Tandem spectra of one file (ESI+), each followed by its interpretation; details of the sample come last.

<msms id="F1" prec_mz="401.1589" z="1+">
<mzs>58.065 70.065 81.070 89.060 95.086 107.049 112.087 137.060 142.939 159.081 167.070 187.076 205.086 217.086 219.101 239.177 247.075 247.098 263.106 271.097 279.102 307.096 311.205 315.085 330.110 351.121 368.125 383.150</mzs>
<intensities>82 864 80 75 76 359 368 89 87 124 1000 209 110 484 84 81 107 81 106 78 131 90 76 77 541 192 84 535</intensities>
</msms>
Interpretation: Fragments with one fitting formula: 112.087 C5H10N3+, 107.049 C7H7O+, 95.086 C7H11+, 89.060 C4H9O2+, 81.070 C6H9+, 70.065 C4H8N+, 58.065 C3H8N+. Often a marker: 70.065 (proline immonium); isomers are possible. No formula scored well. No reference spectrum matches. RT 160 s.

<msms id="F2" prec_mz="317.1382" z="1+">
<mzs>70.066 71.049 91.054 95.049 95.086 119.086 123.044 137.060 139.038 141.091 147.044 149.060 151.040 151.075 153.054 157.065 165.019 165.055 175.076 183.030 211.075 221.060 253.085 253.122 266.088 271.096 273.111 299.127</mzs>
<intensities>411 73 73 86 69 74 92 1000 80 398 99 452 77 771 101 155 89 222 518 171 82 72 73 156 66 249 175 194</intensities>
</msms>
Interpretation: Precursor loses H2O to 299.127, C2H6O to 271.096, CH2O2 + H2O to 253.122. Fragments with one fitting formula: 141.091 C8H13O2+, 123.044 C7H7O2+, 119.086 C9H11+, 95.086 C7H11+, 95.049 C6H7O+, 91.054 C7H7+, 71.049 C4H7O+, 70.066 C4H8N+. Often a marker: 70.066 (proline immonium); isomers are possible. No formula scored well. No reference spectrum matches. RT 160 s.

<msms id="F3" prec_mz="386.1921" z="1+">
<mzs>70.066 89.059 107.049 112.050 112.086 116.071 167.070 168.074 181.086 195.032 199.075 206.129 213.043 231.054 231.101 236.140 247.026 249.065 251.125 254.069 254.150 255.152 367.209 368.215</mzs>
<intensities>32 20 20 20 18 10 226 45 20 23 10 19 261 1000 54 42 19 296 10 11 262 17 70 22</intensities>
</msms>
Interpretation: Ion formula C17H28N3O7+; adduct and structure open. A better scan would help confirm this. Some main peaks are unassigned, so the spectrum may be mixed. RT 161 s.

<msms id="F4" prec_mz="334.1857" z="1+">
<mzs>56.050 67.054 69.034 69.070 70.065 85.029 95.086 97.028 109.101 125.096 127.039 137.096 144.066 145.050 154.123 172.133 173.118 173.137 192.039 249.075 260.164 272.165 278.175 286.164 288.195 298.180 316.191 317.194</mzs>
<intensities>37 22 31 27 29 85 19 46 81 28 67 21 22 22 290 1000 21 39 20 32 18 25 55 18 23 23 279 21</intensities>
<assignment>"" "" "" "" "" "C4H5O2+" "" "C5H5O2+" "C8H13+" "" "C6H7O3+" "" "" "" "C9H16NO+" "C9H18NO2+" "" "" "" "" "" "" "" "" "" "" "" ""</assignment>
</msms>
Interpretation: Likely formula C15H27NO7 ([M+H]+, ion C15H28NO7+). RT 162 s.

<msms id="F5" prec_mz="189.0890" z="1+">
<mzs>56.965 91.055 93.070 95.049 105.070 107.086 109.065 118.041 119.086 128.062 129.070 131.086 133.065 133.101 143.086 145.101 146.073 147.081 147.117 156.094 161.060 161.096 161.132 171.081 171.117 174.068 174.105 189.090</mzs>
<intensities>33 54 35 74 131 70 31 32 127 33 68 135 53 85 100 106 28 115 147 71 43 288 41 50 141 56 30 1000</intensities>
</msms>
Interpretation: Fragments with one fitting formula: 133.101 C10H13+, 129.070 C10H9+, 119.086 C9H11+, 109.065 C7H9O+, 107.086 C8H11+, 105.070 C8H9+, 95.049 C6H7O+, 93.070 C7H9+, 91.055 C7H7+. Often a marker: 91.055 (benzyl or tropylium); isomers are possible. No formula scored well. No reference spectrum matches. RT 162 s.

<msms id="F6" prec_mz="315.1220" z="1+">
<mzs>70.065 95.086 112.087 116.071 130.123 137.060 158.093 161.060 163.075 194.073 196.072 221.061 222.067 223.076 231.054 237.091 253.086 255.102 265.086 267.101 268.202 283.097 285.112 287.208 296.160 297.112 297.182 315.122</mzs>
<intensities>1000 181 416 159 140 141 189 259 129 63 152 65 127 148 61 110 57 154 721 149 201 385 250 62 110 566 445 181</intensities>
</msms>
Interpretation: Precursor loses H2O to 297.112, CH2O to 285.112, CH4O to 283.097, C2H4O2 to 255.102. Fragments with one fitting formula: 158.093 C6H12N3O2+, 130.123 C7H16NO+, 116.071 C5H10NO2+, 112.087 C5H10N3+, 95.086 C7H11+, 70.065 C4H8N+. Often a marker: 70.065 (proline immonium); isomers are possible. No formula scored well. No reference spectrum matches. RT 163 s.

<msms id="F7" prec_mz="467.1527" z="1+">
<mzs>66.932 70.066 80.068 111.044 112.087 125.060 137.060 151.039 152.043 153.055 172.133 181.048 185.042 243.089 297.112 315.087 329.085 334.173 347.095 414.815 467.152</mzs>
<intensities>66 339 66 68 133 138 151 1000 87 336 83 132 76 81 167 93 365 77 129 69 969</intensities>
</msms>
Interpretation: Fragments with one fitting formula: 172.133 C9H18NO2+, 153.055 C8H9O3+, 125.060 C7H9O2+, 112.087 C5H10N3+, 111.044 C6H7O2+, 70.066 C4H8N+. Often a marker: 70.066 (proline immonium); isomers are possible. No formula scored well. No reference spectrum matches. RT 165 s.

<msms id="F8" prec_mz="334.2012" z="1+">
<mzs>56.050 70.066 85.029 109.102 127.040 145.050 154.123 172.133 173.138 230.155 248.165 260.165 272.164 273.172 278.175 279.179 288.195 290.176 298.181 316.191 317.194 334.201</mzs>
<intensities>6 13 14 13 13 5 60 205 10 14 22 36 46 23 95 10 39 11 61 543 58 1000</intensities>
<assignment>"" "" "" "" "" "" "C9H16NO+" "C9H18NO2+" "" "" "" "C16H22NO2+ (C3H6O2 lost)" "C17H22NO2+ (C2H6O2 lost)" "" "C16H24NO3+ (C3H4O lost)" "" "C18H26NO2+ (CH2O2 lost)" "" "C19H24NO2+ (2 H2O lost)" "C19H26NO3+ (H2O lost)" "" "precursor"</assignment>
</msms>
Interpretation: Tentatively Drotebanol, COc1ccc2c(c1OC)C13CCN(C)C(C2)C1(O)CCC(O)C3 (C19H27NO4, [M+H]+). RT 165 s.
Candidates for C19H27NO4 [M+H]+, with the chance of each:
Drotebanol, COc1ccc2c(c1OC)C13CCN(C)C(C2)C1(O)CCC(O)C3, p=0.60
Methiosetin, CC(O)C1C(=O)C(=C(O)C2C(C)C=CC3CCCCC32)C(=O)N1C, p=0.08
none of these, p=0.32

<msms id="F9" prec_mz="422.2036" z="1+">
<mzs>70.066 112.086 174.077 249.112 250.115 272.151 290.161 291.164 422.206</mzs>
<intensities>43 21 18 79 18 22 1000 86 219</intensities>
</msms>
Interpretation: Precursor loses C5H8O4 to 290.161. No formula scored well. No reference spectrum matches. RT 168 s.

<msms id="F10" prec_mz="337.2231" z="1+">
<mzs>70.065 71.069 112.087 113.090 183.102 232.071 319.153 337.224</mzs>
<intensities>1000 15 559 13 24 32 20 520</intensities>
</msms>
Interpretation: Formula candidates: C17H29N4O3+ (score 0.68, explains 77%). If right, neutral C17H28N4O3, [M+H]+. Under C17H29N4O3+: fragment formulas: 112.087 C5H10N3+, 70.065 C4H8N+. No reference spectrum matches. RT 168 s.

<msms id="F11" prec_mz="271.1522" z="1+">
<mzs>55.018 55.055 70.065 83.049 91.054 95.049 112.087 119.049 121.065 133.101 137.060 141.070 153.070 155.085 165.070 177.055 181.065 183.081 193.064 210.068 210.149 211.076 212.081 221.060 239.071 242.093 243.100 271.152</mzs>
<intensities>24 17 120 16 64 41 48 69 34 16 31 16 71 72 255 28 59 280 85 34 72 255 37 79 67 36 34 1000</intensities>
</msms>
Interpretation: Fragments with one fitting formula: 155.085 C12H11+, 141.070 C11H9+, 133.101 C10H13+, 121.065 C8H9O+, 112.087 C5H10N3+, 95.049 C6H7O+, 91.054 C7H7+, 70.065 C4H8N+, 55.055 C4H7+, 55.018 C3H3O+. Often a marker: 91.054 (benzyl or tropylium), 70.065 (proline immonium); isomers are possible. No formula scored well. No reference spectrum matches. RT 172 s.

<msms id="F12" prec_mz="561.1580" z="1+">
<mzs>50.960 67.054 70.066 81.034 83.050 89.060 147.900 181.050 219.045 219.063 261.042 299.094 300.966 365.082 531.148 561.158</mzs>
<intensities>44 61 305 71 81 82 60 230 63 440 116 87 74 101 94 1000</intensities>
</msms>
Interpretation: Precursor loses CH2O to 531.148. Fragments with one fitting formula: 89.060 C4H9O2+, 83.050 C5H7O+, 81.034 C5H5O+, 70.066 C4H8N+, 67.054 C5H7+. Often a marker: 89.060 (polyethylene glycol unit), 70.066 (proline immonium); isomers are possible. No formula scored well. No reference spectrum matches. RT 182 s.

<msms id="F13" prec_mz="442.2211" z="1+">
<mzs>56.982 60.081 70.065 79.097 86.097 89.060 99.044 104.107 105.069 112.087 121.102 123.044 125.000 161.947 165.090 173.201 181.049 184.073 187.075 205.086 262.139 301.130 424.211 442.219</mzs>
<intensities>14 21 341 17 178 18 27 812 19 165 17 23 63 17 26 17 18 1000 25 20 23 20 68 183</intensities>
<assignment>"" "" "C4H8N+" "" "C5H12N+" "" "" "C5H14NO+" "" "" "" "" "C2H6O4P+" "" "" "" "" "C5H15NO4P+" "" "" "" "" "C18H35NO8P+ (H2O lost)" "precursor"</assignment>
</msms>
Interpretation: Likely formula C18H36NO9P ([M+H]+, ion C18H37NO9P+). Likely class: Glycerophospholipids. RT 183 s.

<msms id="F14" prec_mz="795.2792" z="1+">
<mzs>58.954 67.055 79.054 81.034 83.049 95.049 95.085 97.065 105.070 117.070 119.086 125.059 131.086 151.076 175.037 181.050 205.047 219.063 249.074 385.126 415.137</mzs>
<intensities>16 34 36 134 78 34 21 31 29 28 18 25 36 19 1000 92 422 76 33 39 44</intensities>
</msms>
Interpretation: Fragments with one fitting formula: 83.049 C5H7O+, 81.034 C5H5O+. No formula scored well. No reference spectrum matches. RT 183 s.

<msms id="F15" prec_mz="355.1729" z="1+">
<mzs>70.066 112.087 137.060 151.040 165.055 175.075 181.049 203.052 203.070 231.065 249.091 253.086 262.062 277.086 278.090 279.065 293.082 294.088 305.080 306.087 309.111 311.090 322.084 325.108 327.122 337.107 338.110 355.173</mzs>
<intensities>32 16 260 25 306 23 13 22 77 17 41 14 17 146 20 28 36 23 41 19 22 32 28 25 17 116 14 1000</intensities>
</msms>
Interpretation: Fragments with one fitting formula: 112.087 C5H10N3+, 70.066 C4H8N+. No formula scored well. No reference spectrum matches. RT 186 s.

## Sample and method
Mass spectrometer: Q Exactive
Run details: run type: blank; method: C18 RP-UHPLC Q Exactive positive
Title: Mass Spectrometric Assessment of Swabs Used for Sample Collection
